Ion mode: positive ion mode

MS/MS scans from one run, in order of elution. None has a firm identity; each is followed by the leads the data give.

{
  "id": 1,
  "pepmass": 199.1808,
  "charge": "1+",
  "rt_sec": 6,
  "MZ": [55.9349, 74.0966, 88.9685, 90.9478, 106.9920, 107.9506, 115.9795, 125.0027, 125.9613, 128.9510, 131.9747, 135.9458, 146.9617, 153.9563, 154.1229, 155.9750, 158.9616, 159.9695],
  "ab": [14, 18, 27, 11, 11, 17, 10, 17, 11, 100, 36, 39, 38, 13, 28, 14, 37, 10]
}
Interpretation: Tentative composition C11H23N2O+. This spectrum alone may not be enough to confirm it. Some main peaks are unassigned, so the spectrum may be mixed.

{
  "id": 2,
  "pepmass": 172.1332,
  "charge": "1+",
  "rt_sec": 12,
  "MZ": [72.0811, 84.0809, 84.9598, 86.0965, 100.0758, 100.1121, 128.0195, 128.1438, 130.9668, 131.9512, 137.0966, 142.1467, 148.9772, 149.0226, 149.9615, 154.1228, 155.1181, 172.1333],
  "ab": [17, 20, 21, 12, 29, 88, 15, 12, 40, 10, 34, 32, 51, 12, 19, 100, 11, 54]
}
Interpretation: [M+H]+ of C9H17NO2, probably gabapentin, NCC1(CC(=O)O)CCCCC1.
Structure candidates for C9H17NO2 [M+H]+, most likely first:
  80% gabapentin, NCC1(CC(=O)O)CCCCC1
  20% other
Assigned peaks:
  72.0811: C4H10N+ loss of C5H8O2
  84.0809: C5H10N+ loss of C4H8O2
  86.0965: C5H12N+ loss of C4H6O2
  100.0758: C5H10NO+ loss of C4H8O
  100.1121: C6H14N+ loss of C3H4O2
  128.1438: C8H18N+ loss of CO2
  137.0966: C9H13O+ loss of H2O + NH3
  154.1228: C9H16NO+ loss of H2O
  172.1333: C9H18NO2+ (precursor)

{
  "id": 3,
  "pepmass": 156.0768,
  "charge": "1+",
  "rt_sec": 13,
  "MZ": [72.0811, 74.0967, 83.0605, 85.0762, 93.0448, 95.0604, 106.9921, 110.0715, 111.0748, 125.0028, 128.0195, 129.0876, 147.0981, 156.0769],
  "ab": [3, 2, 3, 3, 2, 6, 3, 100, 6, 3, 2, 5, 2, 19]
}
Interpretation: [M+H]+ of C6H9N3O2, probably histidine, NC(Cc1c[nH]cn1)C(=O)O.
Structure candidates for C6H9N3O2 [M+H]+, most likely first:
  89% histidine, NC(Cc1c[nH]cn1)C(=O)O
  11% other
Assigned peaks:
  95.0604: C5H7N2+ loss of CH3NO2
  110.0715: C5H8N3+ histidine immonium
  156.0769: C6H10N3O2+ (precursor)

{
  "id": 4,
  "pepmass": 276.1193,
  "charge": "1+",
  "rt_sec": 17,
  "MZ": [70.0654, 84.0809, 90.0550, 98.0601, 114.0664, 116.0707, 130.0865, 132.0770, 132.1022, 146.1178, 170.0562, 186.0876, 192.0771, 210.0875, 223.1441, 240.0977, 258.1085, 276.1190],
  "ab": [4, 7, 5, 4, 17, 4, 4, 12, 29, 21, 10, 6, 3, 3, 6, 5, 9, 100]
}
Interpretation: Ion formula C10H18N3O6+; adduct and structure open. A better scan would help confirm this.
Assigned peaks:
  70.0654: C4H8N+
  84.0809: C5H10N+ loss of C5H8N2O6
  90.0550: C3H8NO2+ loss of C7H10N2O4
  98.0601: C5H8NO+ loss of C5H10N2O5
  114.0664: C4H8N3O+ loss of C6H10O5
  130.0865: C6H12NO2+ loss of C4H6N2O4
  132.0770: C4H10N3O2+ loss of C6H8O4
  132.1022: C6H14NO2+ loss of C4H4N2O4
  146.1178: C7H16NO2+ loss of C3H2N2O4
  170.0562: C6H8N3O3+ loss of C4H10O3
  186.0876: C7H12N3O3+ loss of C3H6O3
  192.0771: C9H10N3O2+ loss of CH8O4
  210.0875: C9H12N3O3+ loss of CH6O3
  240.0977: C10H14N3O4+ loss of 2 H2O
  258.1085: C10H16N3O5+ loss of H2O
  276.1190: C10H18N3O6+ (precursor)

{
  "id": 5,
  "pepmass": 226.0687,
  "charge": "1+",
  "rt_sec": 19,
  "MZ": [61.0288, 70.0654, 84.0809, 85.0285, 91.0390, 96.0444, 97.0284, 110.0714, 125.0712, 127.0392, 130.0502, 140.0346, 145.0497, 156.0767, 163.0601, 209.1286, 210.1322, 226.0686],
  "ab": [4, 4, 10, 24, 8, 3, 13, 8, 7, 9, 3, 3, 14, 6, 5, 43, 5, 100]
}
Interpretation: Ion formula C8H13NNaO5+; adduct and structure open. Another ion of the same compound would help confirm this.
Assigned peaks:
  61.0288: C2H5O2+ loss of C6H8NNaO3
  70.0654: C4H8N+ loss of C4H5NaO5
  84.0809: C5H10N+ loss of C3H3NaO5
  85.0285: C4H5O2+ loss of C4H8NNaO3
  91.0390: C3H7O3+ loss of C5H6NNaO2
  96.0444: C5H6NO+ loss of C3H7NaO4
  97.0284: C5H5O2+ loss of C3H8NNaO3
  127.0392: C6H7O3+ loss of C2H6NNaO2
  130.0502: C5H8NO3+ loss of C3H5NaO2
  140.0346: C6H6NO3+ loss of C2H7NaO2
  145.0497: C6H9O4+ loss of C2H4NNaO
  163.0601: C6H11O5+ loss of C2H2NNa
  226.0686: C8H13NNaO5+ (precursor)

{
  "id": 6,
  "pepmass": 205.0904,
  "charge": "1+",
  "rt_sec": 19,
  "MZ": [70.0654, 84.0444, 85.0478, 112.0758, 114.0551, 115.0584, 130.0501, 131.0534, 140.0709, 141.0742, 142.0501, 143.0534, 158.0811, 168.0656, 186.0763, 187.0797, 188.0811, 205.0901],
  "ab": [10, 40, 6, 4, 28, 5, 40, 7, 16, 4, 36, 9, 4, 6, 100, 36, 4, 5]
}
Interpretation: C8H14NO5+; most likely C8H13NO5 as [M+H]+. No structure assigned. The selected precursor is its M+1 isotope peak.

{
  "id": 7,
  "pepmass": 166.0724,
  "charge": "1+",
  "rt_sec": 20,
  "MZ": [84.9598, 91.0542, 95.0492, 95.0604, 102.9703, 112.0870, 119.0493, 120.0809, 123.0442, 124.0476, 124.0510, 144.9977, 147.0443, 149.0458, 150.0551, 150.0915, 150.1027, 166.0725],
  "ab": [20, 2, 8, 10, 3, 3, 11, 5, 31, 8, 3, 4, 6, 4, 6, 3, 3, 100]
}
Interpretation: Tentative composition C6H8N5O+.

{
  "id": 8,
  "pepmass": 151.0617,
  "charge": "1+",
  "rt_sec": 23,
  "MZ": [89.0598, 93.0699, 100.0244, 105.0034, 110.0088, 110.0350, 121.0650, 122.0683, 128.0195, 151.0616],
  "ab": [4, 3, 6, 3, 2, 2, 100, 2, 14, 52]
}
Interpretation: Tentative composition C5H12NO2S+. The selected precursor is its M+1 isotope peak.

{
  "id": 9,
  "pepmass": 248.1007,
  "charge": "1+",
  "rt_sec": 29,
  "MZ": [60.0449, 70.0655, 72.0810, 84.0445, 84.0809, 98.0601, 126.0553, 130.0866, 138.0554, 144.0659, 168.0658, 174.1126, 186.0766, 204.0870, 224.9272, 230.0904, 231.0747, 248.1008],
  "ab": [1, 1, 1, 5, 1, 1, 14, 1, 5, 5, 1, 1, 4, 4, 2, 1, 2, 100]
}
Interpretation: C10H15N3NaO3+; most likely C10H15N3O3 as [M+Na]+. No structure assigned. Another ion of the same compound would help confirm this.
Assigned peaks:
  60.0449: C2H6NO+ loss of C8H9N2NaO2
  70.0655: C4H8N+ loss of C6H7N2NaO3
  72.0810: C4H10N+ loss of C6H5N2NaO3
  84.0445: C4H6NO+ loss of C6H9N2NaO2
  84.0809: C5H10N+ loss of C5H5N2NaO3
  98.0601: C5H8NO+ loss of C5H7N2NaO2
  126.0553: C6H8NO2+ loss of C4H7N2NaO
  130.0866: C6H12NO2+ loss of C4H3N2NaO
  138.0554: C7H8NO2+ loss of C3H7N2NaO
  144.0659: C6H10NO3+ loss of C4H5N2Na
  168.0658: C8H10NO3+ loss of C2H5N2Na
  186.0766: C9H11N2NaO+•
  204.0870: C9H13N2NaO2+•
  230.0904: C10H13N3NaO2+ loss of H2O
  231.0747: C10H12N2NaO3+ loss of NH3
  248.1008: C10H15N3NaO3+ (precursor)

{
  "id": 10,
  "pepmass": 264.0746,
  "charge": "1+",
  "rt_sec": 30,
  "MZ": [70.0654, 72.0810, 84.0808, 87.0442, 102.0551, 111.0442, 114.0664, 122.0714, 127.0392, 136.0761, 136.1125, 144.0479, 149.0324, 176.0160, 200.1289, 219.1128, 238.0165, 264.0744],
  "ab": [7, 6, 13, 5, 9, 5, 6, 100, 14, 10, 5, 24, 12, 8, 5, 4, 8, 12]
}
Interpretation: Tentative composition C10H15KN3O3+. Another ion of the same compound would help confirm this.
Assigned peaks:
  70.0654: C4H8N+ loss of C6H7KN2O3
  72.0810: C4H10N+ loss of C6H5KN2O3
  84.0808: C5H10N+ loss of C5H5KN2O3
  87.0442: C4H7O2+ loss of C6H8KN3O
  102.0551: C4H8NO2+ loss of C6H7KN2O
  111.0442: C6H7O2+ loss of C4H8KN3O
  114.0664: C4H8N3O+ loss of C6H7KO2
  122.0714: C6H8N3+ loss of C4H7KO3
  127.0392: C6H7O3+ loss of C4H8KN3
  136.0761: C8H10NO+ loss of C2H5KN2O2
  136.1125: C9H14N+ loss of CHKN2O3
  264.0744: C10H15KN3O3+ (precursor)

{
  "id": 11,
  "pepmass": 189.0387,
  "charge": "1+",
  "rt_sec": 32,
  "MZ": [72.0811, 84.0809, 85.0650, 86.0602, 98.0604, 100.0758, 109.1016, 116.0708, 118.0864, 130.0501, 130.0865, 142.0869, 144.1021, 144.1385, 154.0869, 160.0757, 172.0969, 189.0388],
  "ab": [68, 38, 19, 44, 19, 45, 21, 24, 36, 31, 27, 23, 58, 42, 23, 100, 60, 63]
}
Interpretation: Small ions: 85.0650 C5H9O+.

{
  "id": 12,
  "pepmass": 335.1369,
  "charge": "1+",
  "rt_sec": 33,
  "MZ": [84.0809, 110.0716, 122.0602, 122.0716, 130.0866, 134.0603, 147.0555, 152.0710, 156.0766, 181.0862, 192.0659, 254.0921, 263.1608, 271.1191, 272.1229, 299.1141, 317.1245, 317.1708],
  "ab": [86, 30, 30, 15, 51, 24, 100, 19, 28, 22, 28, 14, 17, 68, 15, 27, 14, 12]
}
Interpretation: Tentative formulas, best first: C13H24N2O6P+, score 0.14. Small ions: 156.0766 C6H10N3O2+, 152.0710 C8H10NO2+, 130.0866 C6H12NO2+, 122.0716 C6H8N3+, 122.0602 C7H8NO+, 110.0716 C5H8N3+, 84.0809 C5H10N+. Commonly read as 110.0716 (histidine immonium), 84.0809 (lysine or pipecolate immonium), though other structures fit.

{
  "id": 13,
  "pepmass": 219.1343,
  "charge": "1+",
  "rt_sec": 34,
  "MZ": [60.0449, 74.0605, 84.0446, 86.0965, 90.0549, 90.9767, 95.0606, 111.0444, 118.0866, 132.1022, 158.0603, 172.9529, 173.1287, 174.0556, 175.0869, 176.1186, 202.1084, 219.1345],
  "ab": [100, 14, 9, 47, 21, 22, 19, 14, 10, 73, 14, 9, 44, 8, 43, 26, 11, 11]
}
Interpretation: [M+H]+ of C9H18N2O4; a weak lead is Serylleucine, CC(C)CC(NC(=O)C(N)CO)C(=O)O or something close to it. A better scan would help confirm this.
Structure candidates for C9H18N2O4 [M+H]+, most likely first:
  18% Serylleucine, CC(C)CC(NC(=O)C(N)CO)C(=O)O
  17% Ser-Ile, CCC(C)C(NC(=O)C(N)CO)C(=O)O
  65% other
Assigned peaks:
  60.0449: C2H6NO+ loss of C7H13NO3
  74.0605: C3H8NO+ loss of C6H11NO3
  84.0446: C4H6NO+ loss of C5H13NO3
  86.0965: C5H12N+ loss of C4H7NO4
  90.0549: C3H8NO2+ loss of C6H11NO2
  95.0606: C5H7N2+ loss of C4H12O4
  111.0444: C6H7O2+ loss of C3H12N2O2
  118.0866: C5H12NO2+ loss of C4H7NO2
  132.1022: C6H14NO2+ loss of C3H5NO2
  173.1287: C8H17N2O2+ loss of CH2O2
  202.1084: C9H16NO4+ loss of NH3
  219.1345: C9H19N2O4+ (precursor)

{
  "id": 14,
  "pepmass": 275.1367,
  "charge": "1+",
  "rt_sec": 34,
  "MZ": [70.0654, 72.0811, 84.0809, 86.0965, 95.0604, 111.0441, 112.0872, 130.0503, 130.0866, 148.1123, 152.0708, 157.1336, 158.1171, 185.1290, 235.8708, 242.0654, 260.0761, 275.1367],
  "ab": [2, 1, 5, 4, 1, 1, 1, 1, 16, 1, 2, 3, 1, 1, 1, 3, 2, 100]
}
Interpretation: [M+Na]+ of C13H20N2O3; best candidate, uncertain: N-(4-aminobutyl)-3-(3,4-dihydroxyphenyl)propanimidic acid, NCCCCNC(=O)CCc1ccc(O)c(O)c1. Another ion of the same compound would help confirm this.
Assigned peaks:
  70.0654: C4H8N+
  72.0811: C4H10N+
  84.0809: C5H10N+ loss of C8H10NNaO3
  86.0965: C5H12N+ loss of C8H8NNaO3
  95.0604: C5H7N2+ loss of C8H13NaO3
  111.0441: C6H7O2+ loss of C7H13N2NaO
  130.0503: C5H8NO3+ loss of C8H12NNa
  130.0866: C6H12NO2+ loss of C7H8NNaO
  148.1123: C10H14N+ loss of C3H6NNaO3
  152.0708: C8H10NO2+ loss of C5H10NNaO
  157.1336: C8H17N2O+ loss of C5H3NaO2
  158.1171: C8H16NO2+ loss of C5H4NNaO
  185.1290: C9H17N2O2+ loss of C4H3NaO
  275.1367: C13H20N2NaO3+ (precursor)

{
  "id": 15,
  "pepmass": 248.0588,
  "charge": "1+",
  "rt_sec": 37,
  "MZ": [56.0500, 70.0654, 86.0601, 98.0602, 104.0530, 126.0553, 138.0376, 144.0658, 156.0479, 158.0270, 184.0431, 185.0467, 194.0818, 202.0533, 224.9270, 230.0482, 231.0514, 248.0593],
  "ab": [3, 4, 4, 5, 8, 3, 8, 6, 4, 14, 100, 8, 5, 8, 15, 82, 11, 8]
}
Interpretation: C9H14NO5S+; most likely C9H13NO5S as [M+H]+. No structure assigned.
Structure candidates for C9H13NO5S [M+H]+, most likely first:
  33% CSCCC(NC(=O)C=CC(=O)O)C(=O)O
  4% C=C(C(=O)O)C(=O)NC(CCSC)C(=O)O (in silico)
  63% other
Assigned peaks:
  98.0602: C5H8NO+ loss of C4H6O4S
  104.0530: C4H10NS+ loss of C5H4O5
  138.0376: C7H8NS+ loss of C2H6O5
  144.0658: C6H10NO3+ loss of C3H4O2S
  156.0479: C7H10NOS+ loss of C2H4O4
  158.0270: C6H8NO2S+ loss of C3H6O3
  184.0431: C8H10NO2S+ loss of CH2O2 + H2O
  202.0533: C8H12NO3S+ loss of CH2O2
  230.0482: C9H12NO4S+ loss of H2O
  248.0593: C9H14NO5S+ (precursor)

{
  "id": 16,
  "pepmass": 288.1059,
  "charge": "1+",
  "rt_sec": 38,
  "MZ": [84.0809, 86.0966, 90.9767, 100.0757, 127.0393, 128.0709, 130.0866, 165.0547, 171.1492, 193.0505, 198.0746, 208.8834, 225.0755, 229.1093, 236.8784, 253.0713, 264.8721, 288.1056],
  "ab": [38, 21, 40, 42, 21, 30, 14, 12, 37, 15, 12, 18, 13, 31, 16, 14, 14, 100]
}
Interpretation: Small ions: 130.0866 C6H12NO2+, 128.0709 C6H10NO2+, 100.0757 C5H10NO+, 86.0966 C5H12N+, 84.0809 C5H10N+. Commonly read as 86.0966 (leucine or isoleucine immonium), 84.0809 (lysine or pipecolate immonium), though other structures fit.

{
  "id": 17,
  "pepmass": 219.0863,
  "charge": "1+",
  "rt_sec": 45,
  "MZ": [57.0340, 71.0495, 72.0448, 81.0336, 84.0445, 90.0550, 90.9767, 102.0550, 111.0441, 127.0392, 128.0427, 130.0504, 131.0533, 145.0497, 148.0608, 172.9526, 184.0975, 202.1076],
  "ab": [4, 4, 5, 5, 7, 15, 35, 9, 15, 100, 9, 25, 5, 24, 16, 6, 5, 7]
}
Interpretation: Tentative composition C9H15O6+.
Assigned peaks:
  57.0340: C3H5O+ loss of C6H10O5
  71.0495: C4H7O+ loss of C5H8O5
  81.0336: C5H5O+ loss of C4H10O5
  111.0441: C6H7O2+ loss of C3H8O4
  127.0392: C6H7O3+ loss of C3H8O3
  145.0497: C6H9O4+ loss of C3H6O2

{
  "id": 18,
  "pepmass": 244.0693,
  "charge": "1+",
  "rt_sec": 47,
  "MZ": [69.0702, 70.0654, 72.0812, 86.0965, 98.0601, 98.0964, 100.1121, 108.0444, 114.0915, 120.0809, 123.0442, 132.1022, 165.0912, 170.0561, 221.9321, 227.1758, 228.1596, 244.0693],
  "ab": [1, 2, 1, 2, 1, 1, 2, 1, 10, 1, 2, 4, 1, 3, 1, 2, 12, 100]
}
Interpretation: Ion formula C10H11N3NaO3+; adduct and structure open. Another ion of the same compound would help confirm this.

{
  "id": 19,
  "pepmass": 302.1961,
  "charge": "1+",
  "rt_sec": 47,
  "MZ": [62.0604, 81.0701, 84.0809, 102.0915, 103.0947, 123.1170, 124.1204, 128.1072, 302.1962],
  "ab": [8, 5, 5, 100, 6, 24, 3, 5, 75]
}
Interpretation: [M+H]+ of C15H27NO5; best candidate, uncertain: CC1(C)CC(OC(=O)CCC(=O)O)CC(C)(C)N1CCO.
Structure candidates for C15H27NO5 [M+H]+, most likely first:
  65% CC1(C)CC(OC(=O)CCC(=O)O)CC(C)(C)N1CCO
  5% CC1(C)CC(O)CC(C)(C)N1CCOC(=O)CCC(=O)O
  4% CCON1C(C)(C)CC(OC(=O)CCC(=O)O)CC1(C)C
  3% CC(O)N1C(C)(C)CC(OC(=O)CCC(=O)O)CC1(C)C
  23% other
Assigned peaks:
  62.0604: C2H8NO+
  81.0701: C6H9+
  84.0809: C5H10N+
  102.0915: C5H12NO+
  123.1170: C9H15+ loss of C6H13NO5
  128.1072: C7H14NO+ loss of C8H14O4
  302.1962: C15H28NO5+ (precursor)

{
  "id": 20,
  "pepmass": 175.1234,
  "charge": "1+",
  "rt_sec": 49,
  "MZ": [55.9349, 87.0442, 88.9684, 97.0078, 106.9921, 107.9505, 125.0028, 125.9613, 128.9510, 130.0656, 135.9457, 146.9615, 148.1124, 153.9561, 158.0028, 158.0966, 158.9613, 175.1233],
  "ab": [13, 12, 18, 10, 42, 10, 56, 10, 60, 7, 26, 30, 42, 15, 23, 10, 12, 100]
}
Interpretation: Ion formula C11H15N2+; adduct and structure open. May be an in-source fragment. Some main peaks are unassigned, so the spectrum may be mixed.

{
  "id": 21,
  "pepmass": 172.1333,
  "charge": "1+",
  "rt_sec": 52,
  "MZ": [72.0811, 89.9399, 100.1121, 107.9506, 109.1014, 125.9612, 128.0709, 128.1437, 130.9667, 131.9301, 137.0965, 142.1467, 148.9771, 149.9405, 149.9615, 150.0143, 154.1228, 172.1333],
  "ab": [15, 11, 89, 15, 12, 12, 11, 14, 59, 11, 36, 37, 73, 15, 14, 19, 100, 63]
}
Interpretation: Likely gabapentin, NCC1(CC(=O)O)CCCCC1 or a close isomer (C9H17NO2, [M+H]+).
Structure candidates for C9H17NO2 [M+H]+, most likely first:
  40% gabapentin, NCC1(CC(=O)O)CCCCC1
  60% other
Assigned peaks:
  72.0811: C4H10N+ loss of C5H8O2
  100.1121: C6H14N+ loss of C3H4O2
  109.1014: C8H13+ loss of CH5NO2
  128.0709: C6H10NO2+ loss of C3H8
  128.1437: C8H18N+ loss of CO2
  137.0965: C9H13O+ loss of H2O + NH3
  154.1228: C9H16NO+ loss of H2O
  172.1333: C9H18NO2+ (precursor)

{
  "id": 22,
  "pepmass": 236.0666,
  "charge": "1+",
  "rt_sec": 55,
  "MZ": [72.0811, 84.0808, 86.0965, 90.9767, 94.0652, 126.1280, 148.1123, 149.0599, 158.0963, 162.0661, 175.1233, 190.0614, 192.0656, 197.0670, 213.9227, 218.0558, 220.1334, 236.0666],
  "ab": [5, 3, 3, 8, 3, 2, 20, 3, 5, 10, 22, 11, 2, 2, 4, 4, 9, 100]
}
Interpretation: Tentative composition C10H10N3O4+. A better scan would help confirm this.

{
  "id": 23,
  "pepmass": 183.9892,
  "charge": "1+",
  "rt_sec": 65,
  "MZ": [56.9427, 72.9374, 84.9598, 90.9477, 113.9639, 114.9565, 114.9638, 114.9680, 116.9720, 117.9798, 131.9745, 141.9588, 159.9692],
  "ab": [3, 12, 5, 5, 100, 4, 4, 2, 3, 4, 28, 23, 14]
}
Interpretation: Reads as inorganic or metal-containing ion.

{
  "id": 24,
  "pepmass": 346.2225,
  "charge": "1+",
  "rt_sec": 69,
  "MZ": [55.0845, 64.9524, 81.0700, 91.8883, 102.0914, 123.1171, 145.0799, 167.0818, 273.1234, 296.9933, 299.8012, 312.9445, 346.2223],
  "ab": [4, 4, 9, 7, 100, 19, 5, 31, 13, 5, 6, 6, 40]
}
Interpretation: Small ions: 167.0818 C8H11N2O2+, 123.1171 C9H15+, 102.0914 C5H12NO+, 81.0700 C6H9+.

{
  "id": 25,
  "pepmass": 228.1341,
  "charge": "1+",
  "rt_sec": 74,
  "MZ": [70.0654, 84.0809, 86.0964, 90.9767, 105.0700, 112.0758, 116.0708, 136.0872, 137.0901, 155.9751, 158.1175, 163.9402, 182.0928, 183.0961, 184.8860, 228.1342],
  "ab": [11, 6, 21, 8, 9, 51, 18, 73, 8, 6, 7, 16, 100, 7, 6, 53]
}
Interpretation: Tentative composition C10H18N3O3+.
Assigned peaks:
  70.0654: C4H8N+ loss of C6H10N2O3
  84.0809: C5H10N+ loss of C5H8N2O3
  86.0964: C5H12N+ loss of C5H6N2O3
  105.0700: C8H9+ loss of C2H9N3O3
  112.0758: C6H10NO+ loss of C4H8N2O2
  116.0708: C5H10NO2+ loss of C5H8N2O
  136.0872: C7H10N3+ loss of C3H8O3
  158.1175: C8H16NO2+ loss of C2H2N2O
  182.0928: C8H12N3O2+ loss of C2H6O
  228.1342: C10H18N3O3+ (precursor)
